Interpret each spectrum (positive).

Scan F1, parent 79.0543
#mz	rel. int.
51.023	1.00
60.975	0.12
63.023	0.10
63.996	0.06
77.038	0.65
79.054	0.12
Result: Losses from the precursor: C2H4 to 51.023. Fragments: 63.023 C5H3+, 51.023 C4H3+. Tentative composition C6H7+.

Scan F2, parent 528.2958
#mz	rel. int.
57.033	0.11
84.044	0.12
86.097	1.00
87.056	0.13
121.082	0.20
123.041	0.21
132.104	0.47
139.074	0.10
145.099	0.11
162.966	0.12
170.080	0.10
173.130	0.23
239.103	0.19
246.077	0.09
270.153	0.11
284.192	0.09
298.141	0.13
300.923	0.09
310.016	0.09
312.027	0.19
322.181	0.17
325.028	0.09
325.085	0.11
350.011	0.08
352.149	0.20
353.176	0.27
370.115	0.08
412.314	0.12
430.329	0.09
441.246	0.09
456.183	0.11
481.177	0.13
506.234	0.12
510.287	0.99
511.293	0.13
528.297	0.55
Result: Fragments with one fitting formula: 86.097 C5H12N+, 84.044 C4H6NO+, 57.033 C3H5O+. Often a marker: 86.097 (leucine or isoleucine immonium); isomers are possible.

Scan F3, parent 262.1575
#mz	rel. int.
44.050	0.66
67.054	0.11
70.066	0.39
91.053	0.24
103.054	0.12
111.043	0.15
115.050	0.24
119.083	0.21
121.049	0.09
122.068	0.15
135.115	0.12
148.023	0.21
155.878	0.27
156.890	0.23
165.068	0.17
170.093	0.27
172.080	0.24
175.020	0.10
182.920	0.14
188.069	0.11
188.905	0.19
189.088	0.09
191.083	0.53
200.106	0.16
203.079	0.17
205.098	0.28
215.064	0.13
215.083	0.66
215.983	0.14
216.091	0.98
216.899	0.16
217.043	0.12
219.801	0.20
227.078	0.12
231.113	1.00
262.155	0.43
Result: Fragments with one fitting formula: 115.050 C4H7N2O2+, 103.054 C8H7+, 67.054 C5H7+, 44.050 C2H6N+.

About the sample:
Sample origin: Homo sapiens
MS platform: 6545 Q-TOF LC/MS
Study: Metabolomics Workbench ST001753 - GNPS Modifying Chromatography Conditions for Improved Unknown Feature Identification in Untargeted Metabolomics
Keywords: GNPS
Accession: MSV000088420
